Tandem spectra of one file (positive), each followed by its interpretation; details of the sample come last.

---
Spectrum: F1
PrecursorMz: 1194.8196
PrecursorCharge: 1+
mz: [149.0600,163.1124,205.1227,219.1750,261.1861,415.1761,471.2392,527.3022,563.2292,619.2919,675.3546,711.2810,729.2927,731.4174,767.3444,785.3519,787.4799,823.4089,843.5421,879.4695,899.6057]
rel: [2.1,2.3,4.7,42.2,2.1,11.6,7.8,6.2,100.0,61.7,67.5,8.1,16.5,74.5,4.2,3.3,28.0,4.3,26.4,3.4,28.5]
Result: Best ion formula, uncertain: C73H112NO12+. Estimated probability 0.35. Observed at 18.9 min.
Assigned peaks: 205.1227 = C13H17O2+; 219.1750 = C15H23O+; 415.1761 = C23H27O7+; 471.2392 = C27H35O7+; 675.3546 = C40H51O9+; 729.2927 = C41H45O12+; 731.4174 = C44H59O9+; 787.4799 = C48H67O9+; 843.5421 = C52H75O9+; 899.6057 = C56H83O9+

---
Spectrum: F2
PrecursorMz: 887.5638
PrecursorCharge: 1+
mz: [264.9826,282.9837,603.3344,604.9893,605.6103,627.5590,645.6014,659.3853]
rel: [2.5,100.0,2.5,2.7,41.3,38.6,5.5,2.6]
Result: Ion C45H85NaO13P+, likely [M+Na]+ of C45H85O13P; structure open. This scan alone may not settle the call. Estimated probability 0.76. Observed at 19.0 min.
Assigned peaks: 282.9837 = C5H9NaO10P+; 627.5590 = C38H75O6+

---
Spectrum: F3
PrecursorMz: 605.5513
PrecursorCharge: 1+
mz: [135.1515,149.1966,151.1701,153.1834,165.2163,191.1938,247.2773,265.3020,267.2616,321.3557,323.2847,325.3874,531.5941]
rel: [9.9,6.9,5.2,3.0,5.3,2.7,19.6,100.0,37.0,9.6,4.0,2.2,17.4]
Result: Composition C39H73O4+; not identified further. This scan alone may not settle the call. Some main peaks are unassigned, so the spectrum may be mixed. Observed at 19.0 min.

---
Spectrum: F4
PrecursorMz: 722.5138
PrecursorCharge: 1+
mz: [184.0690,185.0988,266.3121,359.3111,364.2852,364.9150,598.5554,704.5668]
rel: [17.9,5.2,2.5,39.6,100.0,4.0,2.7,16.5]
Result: Ion C41H73NO7P+, likely [M+H]+ of C41H72NO7P; structure open. This scan alone may not settle the call. Estimated probability 0.77. Observed at 19.0 min.
Assigned peaks: 364.2852 = C22H38NO3+

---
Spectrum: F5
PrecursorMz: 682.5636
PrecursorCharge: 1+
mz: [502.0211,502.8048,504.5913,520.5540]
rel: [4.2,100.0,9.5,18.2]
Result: Reads as inorganic or metal-containing ion. Estimated probability 0.80. Observed at 19.2 min.

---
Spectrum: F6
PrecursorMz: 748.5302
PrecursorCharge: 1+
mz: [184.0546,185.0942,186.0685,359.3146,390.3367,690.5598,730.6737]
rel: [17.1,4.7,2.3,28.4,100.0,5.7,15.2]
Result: Best ion formula, uncertain: C43H75NO7P+. This scan alone may not settle the call. Observed at 19.2 min.

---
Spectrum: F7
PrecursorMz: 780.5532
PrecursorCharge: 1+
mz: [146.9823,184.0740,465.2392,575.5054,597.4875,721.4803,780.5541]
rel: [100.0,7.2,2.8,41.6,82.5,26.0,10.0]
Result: Ion C42H80NNaO8P+, likely [M+Na]+ of C42H80NO8P; structure open. Class: Glycerophospholipids. Estimated probability 0.83. Observed at 19.2 min.
Assigned peaks: 146.9823 = C2H5NaO4P+; 575.5054 = C37H67O4+; 721.4803 = C39H71NaO8P+; 780.5541 = precursor

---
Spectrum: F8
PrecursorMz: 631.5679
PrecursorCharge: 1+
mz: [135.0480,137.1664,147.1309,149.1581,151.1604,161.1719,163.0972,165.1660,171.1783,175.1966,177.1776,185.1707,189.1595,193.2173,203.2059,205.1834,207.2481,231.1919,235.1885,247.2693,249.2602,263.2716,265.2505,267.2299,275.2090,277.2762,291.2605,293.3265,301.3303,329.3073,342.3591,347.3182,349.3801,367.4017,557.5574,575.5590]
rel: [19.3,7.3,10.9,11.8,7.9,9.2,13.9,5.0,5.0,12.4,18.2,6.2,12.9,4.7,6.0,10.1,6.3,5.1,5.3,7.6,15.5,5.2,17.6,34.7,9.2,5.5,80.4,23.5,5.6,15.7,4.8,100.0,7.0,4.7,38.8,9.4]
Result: Best ion formula, uncertain: C41H75O4+. Some main peaks are unassigned, so the spectrum may be mixed. Observed at 19.2 min.

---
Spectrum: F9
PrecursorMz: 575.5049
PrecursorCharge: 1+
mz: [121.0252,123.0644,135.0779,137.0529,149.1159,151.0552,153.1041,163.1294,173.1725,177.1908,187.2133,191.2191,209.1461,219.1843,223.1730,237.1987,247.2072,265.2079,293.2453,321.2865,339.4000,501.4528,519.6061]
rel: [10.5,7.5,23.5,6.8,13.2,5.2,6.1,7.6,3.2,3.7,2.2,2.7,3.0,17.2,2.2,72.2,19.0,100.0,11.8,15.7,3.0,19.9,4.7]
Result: Best ion formula, uncertain: C37H67O4+. This scan alone may not settle the call. Some main peaks are unassigned, so the spectrum may be mixed. Observed at 19.3 min.

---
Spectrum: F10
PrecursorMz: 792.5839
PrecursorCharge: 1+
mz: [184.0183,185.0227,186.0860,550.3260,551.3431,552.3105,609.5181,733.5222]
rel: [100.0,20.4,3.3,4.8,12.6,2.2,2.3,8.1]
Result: Best ion formula, uncertain: C46H81NO7P+. What was isolated is the M+2 isotope of that ion. Observed at 19.3 min.

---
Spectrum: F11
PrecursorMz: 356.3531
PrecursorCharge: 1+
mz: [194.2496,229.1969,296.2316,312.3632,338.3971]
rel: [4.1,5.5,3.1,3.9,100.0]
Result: Composition C22H46NO2+; not identified further. Some main peaks are unassigned, so the spectrum may be mixed. Observed at 19.3 min.

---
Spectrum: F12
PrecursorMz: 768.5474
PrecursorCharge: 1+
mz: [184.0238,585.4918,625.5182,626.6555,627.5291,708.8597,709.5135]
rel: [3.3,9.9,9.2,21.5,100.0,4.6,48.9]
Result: Composition C43H77NO8P+; not identified further. What was isolated is the M+2 isotope of that ion. Estimated probability 0.92. Observed at 19.4 min.

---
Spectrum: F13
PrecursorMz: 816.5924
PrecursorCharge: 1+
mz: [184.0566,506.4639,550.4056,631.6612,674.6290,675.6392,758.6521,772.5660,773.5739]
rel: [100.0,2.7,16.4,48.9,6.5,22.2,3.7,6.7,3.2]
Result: Best ion formula, uncertain: C48H83NO7P+. This scan alone may not settle the call. Observed at 19.5 min.

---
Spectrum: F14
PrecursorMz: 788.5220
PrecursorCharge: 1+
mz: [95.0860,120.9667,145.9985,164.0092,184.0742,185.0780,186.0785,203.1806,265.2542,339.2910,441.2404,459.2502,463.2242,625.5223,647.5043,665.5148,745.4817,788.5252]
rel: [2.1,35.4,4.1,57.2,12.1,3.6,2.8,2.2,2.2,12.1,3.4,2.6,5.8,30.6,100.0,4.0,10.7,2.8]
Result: Best ion formula, uncertain: C43H76NNaO8P+. Class: Glycerophospholipids. Estimated probability 0.84. Observed at 19.5 min.
Assigned peaks: 145.9985 = C2H6NNaO3P+; 164.0092 = C2H8NNaO4P+; 339.2910 = C21H39O3+; 463.2242 = C23H37NaO6P+; 625.5223 = C41H69O4+; 745.4817 = C41H71NaO8P+; 788.5252 = precursor

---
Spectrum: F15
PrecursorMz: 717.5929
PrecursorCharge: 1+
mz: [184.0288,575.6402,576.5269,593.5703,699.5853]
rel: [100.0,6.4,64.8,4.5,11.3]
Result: Probably SM 35:1;O2, C40H81N2O6P, as [M+H]+. This scan alone may not settle the call. Estimated probability 0.76. Observed at 19.5 min.
Assigned peaks: 184.0288 = C8H9O3P+•

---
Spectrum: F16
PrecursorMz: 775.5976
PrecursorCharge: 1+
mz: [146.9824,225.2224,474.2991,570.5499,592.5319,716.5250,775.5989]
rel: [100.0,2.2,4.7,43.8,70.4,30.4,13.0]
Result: Best ion formula, uncertain: C42H84N2O8P+. Class: Glycerophospholipids. This scan alone may not settle the call. Estimated probability 0.81. Observed at 19.5 min.
Assigned peaks: 474.2991 = C24H45NO6P+; 570.5499 = C38H70N2O+•; 592.5319 = C37H70NO4+; 716.5250 = C39H75NO8P+; 775.5989 = precursor

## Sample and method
Organism: Homo sapiens
Acquired on: LTQ Orbitrap Velos
Treatment: viral protein NSP11 plasmid
Material: cells
Time: 48 h
Strain: HEK293T
Study: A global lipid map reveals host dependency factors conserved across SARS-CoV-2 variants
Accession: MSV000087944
